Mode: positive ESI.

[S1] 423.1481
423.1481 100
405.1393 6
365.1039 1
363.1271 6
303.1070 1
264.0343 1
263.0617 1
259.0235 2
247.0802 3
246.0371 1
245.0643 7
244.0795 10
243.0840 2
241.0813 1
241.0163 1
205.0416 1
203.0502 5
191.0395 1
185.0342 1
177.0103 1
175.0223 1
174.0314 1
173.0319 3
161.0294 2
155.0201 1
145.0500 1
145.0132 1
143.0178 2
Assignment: Precursor loses H2O to 405.1393, C2H4O2 to 363.1271, C6H12O6 to 243.0840. tR 18 s.

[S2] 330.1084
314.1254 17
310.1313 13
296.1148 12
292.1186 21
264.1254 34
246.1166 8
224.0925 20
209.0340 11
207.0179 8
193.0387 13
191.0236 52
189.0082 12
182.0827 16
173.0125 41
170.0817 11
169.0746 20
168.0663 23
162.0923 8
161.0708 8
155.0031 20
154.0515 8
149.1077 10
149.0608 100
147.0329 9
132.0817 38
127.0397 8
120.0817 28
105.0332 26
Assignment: Likely calcium adduct ion: CaC9H24NO9+. tR 27 s.

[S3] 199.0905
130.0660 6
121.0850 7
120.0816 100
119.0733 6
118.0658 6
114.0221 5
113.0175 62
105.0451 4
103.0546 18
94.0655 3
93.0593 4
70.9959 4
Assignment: Tentative formulas, best first: C9H15N2OS+ (score 0.33, explains 81%). tR 157 s.

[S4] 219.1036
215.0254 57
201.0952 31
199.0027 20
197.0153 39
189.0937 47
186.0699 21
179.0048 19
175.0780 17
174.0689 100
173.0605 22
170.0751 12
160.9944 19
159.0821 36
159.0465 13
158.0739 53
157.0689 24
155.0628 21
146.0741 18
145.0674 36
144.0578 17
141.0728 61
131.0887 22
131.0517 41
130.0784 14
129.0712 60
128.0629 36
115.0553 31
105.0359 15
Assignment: The ion is C13H15O3+. This scan alone may not settle the call. tR 189 s.

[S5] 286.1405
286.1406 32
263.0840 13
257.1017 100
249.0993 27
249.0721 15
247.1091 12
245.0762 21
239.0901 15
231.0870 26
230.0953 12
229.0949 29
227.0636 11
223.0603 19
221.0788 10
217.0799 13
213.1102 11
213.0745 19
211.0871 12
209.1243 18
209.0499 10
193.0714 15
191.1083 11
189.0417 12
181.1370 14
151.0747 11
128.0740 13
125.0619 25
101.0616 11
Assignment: Tentative formulas, best first: C10H25NO6P+ (score 0.11, explains 62%). Fragments with one fitting formula: 125.0619 C7H9O2+, 101.0616 C5H9O2+. tR 206 s.

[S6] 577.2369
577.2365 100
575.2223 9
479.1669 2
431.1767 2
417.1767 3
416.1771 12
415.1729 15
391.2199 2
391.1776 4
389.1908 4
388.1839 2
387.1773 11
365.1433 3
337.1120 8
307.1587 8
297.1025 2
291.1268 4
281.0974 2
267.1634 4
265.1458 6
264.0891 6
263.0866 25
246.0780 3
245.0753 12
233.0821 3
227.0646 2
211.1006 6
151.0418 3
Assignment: Tentative formulas, best first: C27H37N4O8S+ (score 0.25, explains 100%). tR 209 s.

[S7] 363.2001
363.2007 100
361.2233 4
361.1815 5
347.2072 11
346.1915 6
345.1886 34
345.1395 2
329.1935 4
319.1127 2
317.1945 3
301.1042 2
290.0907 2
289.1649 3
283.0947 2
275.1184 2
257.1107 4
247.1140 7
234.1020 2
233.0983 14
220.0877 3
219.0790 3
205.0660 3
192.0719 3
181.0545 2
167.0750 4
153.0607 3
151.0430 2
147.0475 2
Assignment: Precursor loses H2O to 345.1886. tR 218 s.

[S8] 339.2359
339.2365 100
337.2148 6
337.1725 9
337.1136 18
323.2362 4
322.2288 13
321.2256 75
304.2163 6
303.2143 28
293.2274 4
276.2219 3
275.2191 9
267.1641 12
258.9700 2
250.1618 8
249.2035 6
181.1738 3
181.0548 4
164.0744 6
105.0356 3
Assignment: Tentative formulas, best first: C23H31O2+ (score 0.53, explains 45%). If C23H31O2+: main product ions: 321.2256 C23H29O+, 303.2143 C23H27+, 293.2274 C22H29+. Precursor loses H2O to 321.2256, 2 H2O to 303.2143. tR 218 s.

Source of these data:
Source: Homo sapiens
Instrument: impact
Sample: method: C18 reverse phase, positive ESI, Bruker Maxis Impact; extract: methanol-water (1:1); material: feces; clinical group: healthy
Title: SEED Grants - - Fecal
MassIVE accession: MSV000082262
